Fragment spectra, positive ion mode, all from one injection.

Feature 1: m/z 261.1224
107.0491 = 100% "C7H7O+"
108.0438 = 10% "C6H6NO+"
108.0516 = 9%
113.0701 = 17% "C5H9N2O+"
125.0515 = 6%
136.0654 = 29%
136.0752 = 95% "C8H10NO+"
144.0940 = 7%
147.0431 = 22% "C9H7O2+"
154.0724 = 27%
155.0793 = 48%
156.0602 = 9%
156.0841 = 13%
164.0723 = 7%
188.1040 = 16%
203.0815 = 27% "C11H11N2O2+ (loss of C3H6O)"
203.9122 = 9%
204.8718 = 8%
205.0947 = 6% "C11H13N2O2+ (loss of C3H4O)"
222.8574 = 9%
233.1222 = 10%
261.1207 = 23% "precursor"
Result: [M+H]+ of C14H16N2O3; a weak lead is cyclo(tyrosyl-prolyl), O=C1NC(Cc2ccc(O)cc2)C(=O)N2CCCC12 or something close to it. Class: Carboxylic acids and derivatives. RT 104 s.
Candidates for C14H16N2O3 [M+H]+, with the chance of each: cyclo(tyrosyl-prolyl), O=C1NC(Cc2ccc(O)cc2)C(=O)N2CCCC12, p=56%; something else, p=44%

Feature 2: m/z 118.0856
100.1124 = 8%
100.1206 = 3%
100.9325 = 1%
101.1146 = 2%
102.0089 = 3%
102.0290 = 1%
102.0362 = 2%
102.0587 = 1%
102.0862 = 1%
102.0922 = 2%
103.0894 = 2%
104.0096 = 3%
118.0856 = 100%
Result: Tentative composition C5H12NO2+. A better scan would help confirm this. RT 330 s.

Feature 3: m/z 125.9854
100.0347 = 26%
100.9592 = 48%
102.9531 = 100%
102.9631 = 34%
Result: Likely inorganic or metal-containing ion. RT 483 s.

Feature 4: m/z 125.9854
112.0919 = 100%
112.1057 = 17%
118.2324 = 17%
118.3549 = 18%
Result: Likely inorganic or metal-containing ion. A better scan would help confirm this. RT 521 s.

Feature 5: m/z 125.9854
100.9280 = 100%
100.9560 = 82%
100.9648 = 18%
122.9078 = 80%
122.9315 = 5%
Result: Likely inorganic or metal-containing ion. A better scan would help confirm this. RT 538 s.

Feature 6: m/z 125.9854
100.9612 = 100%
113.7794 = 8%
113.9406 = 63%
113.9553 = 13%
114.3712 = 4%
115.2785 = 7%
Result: Likely inorganic or metal-containing ion. A better scan would help confirm this. RT 548 s.

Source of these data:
Study organism: Environmental
MS platform: Agilent 6545 LC/Q-TOF
Run details: material: ex vivo human gut microbiome community; treatment: tolcapone
Project: Drug metabolism by the human gut microbiome
MassIVE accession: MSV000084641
